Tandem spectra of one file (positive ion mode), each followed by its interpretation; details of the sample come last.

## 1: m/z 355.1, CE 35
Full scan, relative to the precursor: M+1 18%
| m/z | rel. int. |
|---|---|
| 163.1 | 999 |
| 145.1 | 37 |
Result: Composition C16H19O9+; not identified further. This scan alone may not settle the call. tR 16.6 min.

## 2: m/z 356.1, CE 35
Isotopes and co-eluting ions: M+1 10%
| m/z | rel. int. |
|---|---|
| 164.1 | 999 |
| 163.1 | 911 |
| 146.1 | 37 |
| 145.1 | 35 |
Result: [M+H]+ of C16H18O9; probably Chlorogenic Acid, O=C(C=Cc1ccc(O)c(O)c1)OC1CC(O)(C(=O)O)CC(O)C1O or a near isomer. What was isolated is the M+1 isotope of that ion. tR 16.6 min.

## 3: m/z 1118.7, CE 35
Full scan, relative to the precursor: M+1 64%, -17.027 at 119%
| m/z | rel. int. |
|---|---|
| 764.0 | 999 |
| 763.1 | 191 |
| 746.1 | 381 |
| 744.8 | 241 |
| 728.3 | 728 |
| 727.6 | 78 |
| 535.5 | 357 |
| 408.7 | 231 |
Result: Ion formula probably C60H96N9O11+. This ion alone may not settle the call. tR 16.7 min.

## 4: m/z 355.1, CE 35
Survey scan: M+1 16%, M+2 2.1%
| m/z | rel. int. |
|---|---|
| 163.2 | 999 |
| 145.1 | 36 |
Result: Composition C16H19O9+; not identified further. This scan alone may not settle the call. tR 16.7 min.

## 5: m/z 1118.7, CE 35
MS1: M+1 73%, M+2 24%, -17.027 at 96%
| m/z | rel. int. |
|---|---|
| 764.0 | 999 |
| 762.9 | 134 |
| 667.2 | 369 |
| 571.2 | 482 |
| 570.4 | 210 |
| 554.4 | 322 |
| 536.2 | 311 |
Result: Ion formula probably C60H96N9O11+. This ion alone may not settle the call. tR 16.7 min.

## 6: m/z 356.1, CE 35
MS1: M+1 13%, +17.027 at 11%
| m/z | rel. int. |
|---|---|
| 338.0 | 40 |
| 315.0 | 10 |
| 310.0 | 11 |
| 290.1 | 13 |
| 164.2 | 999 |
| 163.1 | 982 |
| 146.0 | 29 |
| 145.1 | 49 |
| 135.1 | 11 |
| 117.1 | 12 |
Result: Ion formula probably C16H19O9+. What was isolated is the M+1 isotope of that ion. tR 16.7 min.

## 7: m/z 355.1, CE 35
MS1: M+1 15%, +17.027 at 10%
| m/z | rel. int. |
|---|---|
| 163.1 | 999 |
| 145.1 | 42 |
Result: Composition C16H19O9+; not identified further. This scan alone may not settle the call. tR 16.7 min.

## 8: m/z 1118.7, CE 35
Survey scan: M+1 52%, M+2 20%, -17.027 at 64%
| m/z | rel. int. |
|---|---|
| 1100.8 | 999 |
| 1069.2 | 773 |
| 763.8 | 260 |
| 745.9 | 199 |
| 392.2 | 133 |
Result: Ion formula probably C60H96N9O11+. This ion alone may not settle the call. tR 16.7 min.

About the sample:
Study organism: Brassica oleracea var. capitata
Mass spectrometer: LTQ-FT (Thermo Fisher Scientific)
Sample: cultivar: Teruyoshi; organism: Brassica oleracea var. capitata; tissue: leaf
Study: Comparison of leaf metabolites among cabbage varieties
